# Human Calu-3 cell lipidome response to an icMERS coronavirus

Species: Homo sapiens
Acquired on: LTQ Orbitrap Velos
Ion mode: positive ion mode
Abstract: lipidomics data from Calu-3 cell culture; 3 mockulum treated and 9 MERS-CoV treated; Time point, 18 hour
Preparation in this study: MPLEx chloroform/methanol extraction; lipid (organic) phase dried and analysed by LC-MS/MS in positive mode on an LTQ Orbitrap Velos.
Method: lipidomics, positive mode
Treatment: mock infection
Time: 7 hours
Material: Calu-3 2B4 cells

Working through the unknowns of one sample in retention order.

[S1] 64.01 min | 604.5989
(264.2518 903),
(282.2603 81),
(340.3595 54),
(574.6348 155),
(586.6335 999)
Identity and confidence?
The ion is C40H78NO2+. A better scan would help confirm this. Much of the strong signal is not assigned to this ion.

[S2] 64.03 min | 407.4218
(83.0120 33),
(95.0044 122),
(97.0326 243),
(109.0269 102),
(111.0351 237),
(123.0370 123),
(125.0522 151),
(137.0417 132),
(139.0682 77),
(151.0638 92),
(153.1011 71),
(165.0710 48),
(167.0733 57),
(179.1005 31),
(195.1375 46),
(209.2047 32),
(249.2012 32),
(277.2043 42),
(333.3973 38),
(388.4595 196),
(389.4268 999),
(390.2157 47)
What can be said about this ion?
The ion is C28H55O+. A better scan would help confirm this. Much of the strong signal is not assigned to this ion.

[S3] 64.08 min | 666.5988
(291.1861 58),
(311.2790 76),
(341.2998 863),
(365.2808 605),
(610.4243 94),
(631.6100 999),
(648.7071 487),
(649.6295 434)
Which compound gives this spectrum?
Best ion formula, uncertain: C41H80NO5+. Much of the strong signal is not assigned to this ion.

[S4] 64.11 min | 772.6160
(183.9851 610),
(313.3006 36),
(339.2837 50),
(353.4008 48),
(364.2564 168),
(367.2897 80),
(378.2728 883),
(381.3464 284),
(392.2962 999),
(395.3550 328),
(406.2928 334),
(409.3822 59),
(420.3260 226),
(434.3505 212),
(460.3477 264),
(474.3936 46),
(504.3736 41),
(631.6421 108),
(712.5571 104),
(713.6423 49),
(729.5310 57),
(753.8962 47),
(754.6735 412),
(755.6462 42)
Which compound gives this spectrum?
Best ion formula, uncertain: C44H87NO7P+.

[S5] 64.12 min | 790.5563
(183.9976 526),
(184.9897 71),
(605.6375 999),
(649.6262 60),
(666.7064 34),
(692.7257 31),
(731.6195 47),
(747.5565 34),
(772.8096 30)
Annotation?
The ion is C42H81NO10P+. A better scan would help confirm this. Much of the strong signal is not assigned to this ion.

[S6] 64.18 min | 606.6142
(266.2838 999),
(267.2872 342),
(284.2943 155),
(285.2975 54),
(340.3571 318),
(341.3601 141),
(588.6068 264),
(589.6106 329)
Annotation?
C40H80NO2+; most likely C40H79NO2 as [M+H]+. No structure assigned.
Annotated peaks: 266.2838: C18H36N+; 284.2943: C18H38NO+; 340.3571: C22H46NO+; 588.6068: C40H78NO+ loss of H2O
Possible structures for C40H79NO2 [M+H]+ (probability): N-[(E,2S,3R)-3-hydroxyoctadec-4-en-2-yl]docosanamide, CCCCCCCCCCCCCC=CC(O)C(C)NC(=O)CCCCCCCCCCCCCCCCCCCCC 0.30; not listed 0.70

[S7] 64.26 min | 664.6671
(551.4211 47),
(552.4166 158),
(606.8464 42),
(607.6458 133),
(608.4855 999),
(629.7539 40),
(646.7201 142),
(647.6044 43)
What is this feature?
Likely inorganic or metal-containing ion. A better scan would help confirm this.

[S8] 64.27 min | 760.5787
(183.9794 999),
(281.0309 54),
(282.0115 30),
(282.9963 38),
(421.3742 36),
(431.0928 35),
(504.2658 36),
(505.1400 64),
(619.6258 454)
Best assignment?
Best ion formula, uncertain: C42H83NO8P+. A better scan would help confirm this.
